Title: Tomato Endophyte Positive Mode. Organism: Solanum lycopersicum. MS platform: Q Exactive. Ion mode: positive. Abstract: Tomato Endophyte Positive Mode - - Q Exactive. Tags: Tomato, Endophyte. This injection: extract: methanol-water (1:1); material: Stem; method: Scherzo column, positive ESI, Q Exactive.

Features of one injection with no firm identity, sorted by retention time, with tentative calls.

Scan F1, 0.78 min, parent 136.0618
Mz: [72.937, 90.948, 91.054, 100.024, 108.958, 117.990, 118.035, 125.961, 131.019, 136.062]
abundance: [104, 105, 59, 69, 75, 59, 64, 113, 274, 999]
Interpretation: Tentative composition C5H6N5+.

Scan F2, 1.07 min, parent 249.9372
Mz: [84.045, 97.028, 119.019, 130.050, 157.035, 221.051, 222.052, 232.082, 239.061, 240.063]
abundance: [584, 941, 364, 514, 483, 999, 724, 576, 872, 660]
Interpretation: Likely inorganic or metal-containing ion. This scan alone may not settle the call. Confidence 0.54.

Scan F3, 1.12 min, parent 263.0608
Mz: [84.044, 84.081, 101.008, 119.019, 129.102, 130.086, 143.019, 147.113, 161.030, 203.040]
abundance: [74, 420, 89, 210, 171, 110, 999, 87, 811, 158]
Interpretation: Precursor loses C2H4O2 to 203.040. By mass alone: 84.044 C4H6NO+. No confident formula. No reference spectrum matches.

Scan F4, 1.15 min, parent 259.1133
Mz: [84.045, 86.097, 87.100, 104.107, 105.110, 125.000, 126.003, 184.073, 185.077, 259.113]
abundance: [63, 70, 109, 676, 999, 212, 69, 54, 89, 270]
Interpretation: The ion is C8H21NO6P+. What was isolated is the M+1 isotope of that ion.

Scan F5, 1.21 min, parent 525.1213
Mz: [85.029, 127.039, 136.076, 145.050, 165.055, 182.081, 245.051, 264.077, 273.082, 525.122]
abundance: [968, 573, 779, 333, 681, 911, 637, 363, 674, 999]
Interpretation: By mass alone: 145.050 C6H9O4+, 136.076 C8H10NO+, 127.039 C6H7O3+, 85.029 C4H5O2+. Possible markers: 136.076 (tyrosine immonium). No confident formula. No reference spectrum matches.

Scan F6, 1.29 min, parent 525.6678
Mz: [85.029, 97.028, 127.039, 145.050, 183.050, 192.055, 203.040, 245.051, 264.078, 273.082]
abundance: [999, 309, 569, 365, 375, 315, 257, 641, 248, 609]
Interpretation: By mass alone: 145.050 C6H9O4+, 127.039 C6H7O3+, 97.028 C5H5O2+, 85.029 C4H5O2+. No confident formula. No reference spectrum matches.

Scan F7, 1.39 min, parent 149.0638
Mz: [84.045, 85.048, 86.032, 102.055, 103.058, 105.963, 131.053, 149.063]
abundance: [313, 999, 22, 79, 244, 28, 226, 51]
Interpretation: The ion is C5H10NO4+. What was isolated is the M+1 isotope of that ion.

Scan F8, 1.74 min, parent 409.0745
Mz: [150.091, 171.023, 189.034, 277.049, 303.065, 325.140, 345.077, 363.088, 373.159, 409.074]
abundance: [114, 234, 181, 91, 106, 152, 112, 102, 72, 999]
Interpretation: By mass alone: 150.091 C9H12NO+. No confident formula. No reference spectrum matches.

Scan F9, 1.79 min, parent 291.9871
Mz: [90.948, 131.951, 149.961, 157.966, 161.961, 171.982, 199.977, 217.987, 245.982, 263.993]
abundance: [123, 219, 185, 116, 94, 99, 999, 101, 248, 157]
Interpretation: Likely inorganic or metal-containing ion. Confidence 0.80.

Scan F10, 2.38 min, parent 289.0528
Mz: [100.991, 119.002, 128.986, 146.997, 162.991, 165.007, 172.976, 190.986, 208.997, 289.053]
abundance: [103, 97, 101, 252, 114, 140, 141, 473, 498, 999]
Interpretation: Probably not a sample metabolite as such: calcium adduct ion, CaC9H17N2O4S+. Confidence 0.53.

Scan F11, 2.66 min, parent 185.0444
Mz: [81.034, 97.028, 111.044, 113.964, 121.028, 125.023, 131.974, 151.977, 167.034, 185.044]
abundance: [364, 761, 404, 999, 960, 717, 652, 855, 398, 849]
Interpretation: The ion is C8H9O5+. Confidence 0.99.
Peak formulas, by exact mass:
185.044: precursor
167.034: C8H7O4+ (loss of H2O)
125.023: C6H5O3+ (loss of C2H4O2)
121.028: C7H5O2+ (loss of CH2O2 + H2O)
111.044: C6H7O2+ (loss of C2H2O3)
97.028: C5H5O2+ (loss of C3H4O3)
81.034: C5H5O+

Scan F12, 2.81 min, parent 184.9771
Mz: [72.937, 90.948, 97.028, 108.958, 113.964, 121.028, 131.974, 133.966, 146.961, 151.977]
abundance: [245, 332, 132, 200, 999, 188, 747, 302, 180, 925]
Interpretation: Likely inorganic or metal-containing ion. Confidence 0.80.

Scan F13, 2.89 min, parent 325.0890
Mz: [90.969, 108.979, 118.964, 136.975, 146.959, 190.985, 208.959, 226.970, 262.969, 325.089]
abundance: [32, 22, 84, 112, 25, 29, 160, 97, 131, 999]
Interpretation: Probably not a sample metabolite as such: calcium adduct ion, CaC7H22N2O8Na+. Confidence 0.50.

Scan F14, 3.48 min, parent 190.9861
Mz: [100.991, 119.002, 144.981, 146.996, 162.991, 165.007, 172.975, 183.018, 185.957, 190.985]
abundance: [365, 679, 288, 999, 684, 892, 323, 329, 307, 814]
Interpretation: Probably not a sample metabolite as such: calcium adduct ion, CaC4H7O6+. Confidence 0.96.

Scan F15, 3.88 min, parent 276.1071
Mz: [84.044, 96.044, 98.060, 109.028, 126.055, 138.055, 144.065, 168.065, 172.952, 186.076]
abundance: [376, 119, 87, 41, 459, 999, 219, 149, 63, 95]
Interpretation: [M+H-H2O]+ of C11H19NO8; best candidate, uncertain: N-Acetylmuramic Acid, CC(=O)NC1C(O)OC(CO)C(O)C1OC(C)C(=O)O. Likely class: Organooxygen compounds. Confidence 0.67.
Possible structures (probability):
N-Acetylmuramic Acid, CC(=O)NC1C(O)OC(CO)C(O)C1OC(C)C(=O)O as [M+H-H2O]+, p=0.67
CC(O)=NC1C2OCC(O2)C(O)C1OC(C)C(=O)O as [M+H]+, p=0.13
something else, p=0.20
Peak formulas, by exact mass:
186.076: C8H12NO4+ (loss of C3H6O3)
168.065: C8H10NO3+
144.065: C6H10NO3+
138.055: C7H8NO2+
126.055: C6H8NO2+
109.028: C6H5O2+
98.060: C5H8NO+
96.044: C5H6NO+
84.044: C4H6NO+
